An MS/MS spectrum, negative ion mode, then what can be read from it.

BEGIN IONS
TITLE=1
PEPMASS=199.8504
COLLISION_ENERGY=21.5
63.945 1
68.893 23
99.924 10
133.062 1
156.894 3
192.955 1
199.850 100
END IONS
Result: Reads as inorganic or metal-containing ion. tR 1178 s.

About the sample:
Species: Solanum lycopersicum
MS platform: Thermo Q Exactive Plus Orbitrap
Run details: material: roots; strain: Moneymaker; extract: isopropanol/chloroform/methanol lipid extraction; method: C30 reversed phase, negative mode; treatment: hypoxia (48 h waterlogging); chromatography: Reversed phase; Thermo Accucore C30 (150 x 2.1mm,2.6um)
Study: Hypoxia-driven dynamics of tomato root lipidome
